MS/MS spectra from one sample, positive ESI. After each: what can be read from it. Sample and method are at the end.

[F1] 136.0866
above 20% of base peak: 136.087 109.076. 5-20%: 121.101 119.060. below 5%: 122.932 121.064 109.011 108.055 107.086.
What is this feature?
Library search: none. Formula: undetermined. Low-mass fragments fit 119.060 C7H7N2+, 109.076 C6H9N2+. tR 11.3 min.

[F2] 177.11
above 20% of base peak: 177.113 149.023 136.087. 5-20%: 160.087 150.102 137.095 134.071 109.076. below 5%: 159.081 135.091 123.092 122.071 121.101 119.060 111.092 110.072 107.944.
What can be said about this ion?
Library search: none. Formula: undetermined. Low-mass fragments fit 123.092 C7H11N2+, 111.092 C6H11N2+, 110.072 C5H8N3+, 109.076 C6H9N2+. tR 9.6 min.

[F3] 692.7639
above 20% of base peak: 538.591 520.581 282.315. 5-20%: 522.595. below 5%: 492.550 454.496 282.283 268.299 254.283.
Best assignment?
Reads as inorganic or metal-containing ion. (p = 0.80). tR 9.6 min.

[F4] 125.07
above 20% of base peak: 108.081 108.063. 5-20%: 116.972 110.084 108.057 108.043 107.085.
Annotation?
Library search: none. Formula: undetermined. tR 11.2 min.

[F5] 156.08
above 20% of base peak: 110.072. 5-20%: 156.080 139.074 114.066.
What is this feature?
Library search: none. Formula: undetermined. tR 10.8 min.

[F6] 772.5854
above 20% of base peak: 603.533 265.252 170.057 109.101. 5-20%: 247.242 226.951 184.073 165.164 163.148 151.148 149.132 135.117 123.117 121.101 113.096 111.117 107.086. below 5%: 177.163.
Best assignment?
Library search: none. Formula: undetermined. Low-mass fragments fit 165.164 C12H21+, 163.148 C12H19+, 151.148 C11H19+, 149.132 C11H17+, 135.117 C10H15+, 123.117 C9H15+, 113.096 C7H13O+, 111.117 C8H15+, 109.101 C8H13+, 107.086 C8H11+. tR 11.5 min.

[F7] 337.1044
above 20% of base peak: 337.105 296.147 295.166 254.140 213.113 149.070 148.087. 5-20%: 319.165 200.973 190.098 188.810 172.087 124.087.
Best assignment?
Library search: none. Formula: undetermined. Low-mass fragments fit 172.087 C10H10N3+, 148.087 C8H10N3+, 124.087 C6H10N3+. tR 11.5 min.

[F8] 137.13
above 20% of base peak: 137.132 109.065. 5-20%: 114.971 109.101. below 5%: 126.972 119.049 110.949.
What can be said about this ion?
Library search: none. Formula: undetermined. tR 11.9 min.

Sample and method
Organisms in the study include: Homo sapiens, Felis catus
Instrument: qExactive
Run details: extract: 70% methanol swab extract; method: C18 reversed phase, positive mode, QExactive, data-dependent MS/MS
Dataset: Fermentation Festival Samples GNPS
Tags: Fermentation
